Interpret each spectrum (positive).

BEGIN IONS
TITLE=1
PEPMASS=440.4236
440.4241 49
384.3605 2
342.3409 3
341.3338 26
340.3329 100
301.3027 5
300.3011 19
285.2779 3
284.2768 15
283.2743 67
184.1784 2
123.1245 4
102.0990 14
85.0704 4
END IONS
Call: Tentative formulas, best first: C26H54N3O2+ 0.22. Retention 5.9 min.

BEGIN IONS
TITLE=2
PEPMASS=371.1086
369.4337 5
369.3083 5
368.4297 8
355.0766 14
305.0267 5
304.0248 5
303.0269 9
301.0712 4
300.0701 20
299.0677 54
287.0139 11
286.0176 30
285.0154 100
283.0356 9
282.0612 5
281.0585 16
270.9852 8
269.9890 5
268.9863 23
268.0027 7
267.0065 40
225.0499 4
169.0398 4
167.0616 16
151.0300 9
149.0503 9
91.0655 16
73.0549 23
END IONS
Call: Reads as siloxane background ion. A better scan would help confirm this. Confidence 0.87. Retention 7.2 min.

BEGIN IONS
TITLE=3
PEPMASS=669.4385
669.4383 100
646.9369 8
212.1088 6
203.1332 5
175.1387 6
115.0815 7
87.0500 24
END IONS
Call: Ion formula probably C42H63NaO3P+. Another ion of the same compound would help confirm this. Retention 7.7 min.

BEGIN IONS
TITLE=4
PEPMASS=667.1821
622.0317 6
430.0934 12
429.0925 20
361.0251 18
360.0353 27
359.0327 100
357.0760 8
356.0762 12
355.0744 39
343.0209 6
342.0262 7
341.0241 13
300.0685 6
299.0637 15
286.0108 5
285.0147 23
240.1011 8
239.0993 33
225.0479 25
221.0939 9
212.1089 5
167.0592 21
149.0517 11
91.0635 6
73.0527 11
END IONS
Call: Reads as siloxane background ion. Confidence 0.95. Retention 8.1 min.

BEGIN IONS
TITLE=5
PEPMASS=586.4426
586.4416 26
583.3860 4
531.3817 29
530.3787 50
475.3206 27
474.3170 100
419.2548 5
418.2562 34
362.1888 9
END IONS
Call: Ion C36H61NO3P+, likely [M+H]+ of C36H60NO3P; structure open. Confidence 0.82. Retention 9.3 min.
Peak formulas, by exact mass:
- 586.4416: precursor
- 530.3787: C32H53NO3P+ (C4H8 lost)
- 474.3170: C28H45NO3P+
- 362.1888: C20H29NO3P+
Possible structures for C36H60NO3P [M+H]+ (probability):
- CCCCN(CCCC)P(=O)(Oc1ccc(C(C)(C)C)cc1C(C)(C)C)Oc1ccc(C(C)(C)C)cc1C(C)(C)C (in silico), p=0.11
- CC(C)(C)c1cc(C(C)(C)C)c(OP(N)(=O)Oc2c(C(C)(C)C)cc(C(C)(C)C)cc2C(C)(C)C)c(C(C)(C)C)c1 (in silico), p=0.03
- something else, p=0.86

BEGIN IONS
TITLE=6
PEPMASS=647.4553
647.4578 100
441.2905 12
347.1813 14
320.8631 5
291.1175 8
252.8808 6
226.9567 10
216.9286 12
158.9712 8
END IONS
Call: [M+H]+ of C42H63O3P; a weak lead is Irgafos 168, CC(C)(C)c1ccc(OP(Oc2ccc(C(C)(C)C)cc2C(C)(C)C)Oc2ccc(C(C)(C)C)cc2C(C)(C)C)c(C(C)(C)C)c1 or something close to it. Retention 9.6 min.

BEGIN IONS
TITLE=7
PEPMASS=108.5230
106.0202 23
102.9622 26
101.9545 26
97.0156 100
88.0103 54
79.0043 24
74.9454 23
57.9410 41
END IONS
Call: Reads as inorganic or metal-containing ion. A better scan would help confirm this. Confidence 0.77. Retention 9.8 min.

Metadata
Organism: Staphylococcus aureus
Instrument: maXis
Preparation in this study: Untargeted reversed-phase C18 HRLC-MS/MS on a maXis instrument.
Run details: method: RP-C18 untargeted LC-MS/MS, maXis; medium: RPMI
Title: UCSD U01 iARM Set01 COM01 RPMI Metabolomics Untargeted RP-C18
Keywords: UCSD U01
Repository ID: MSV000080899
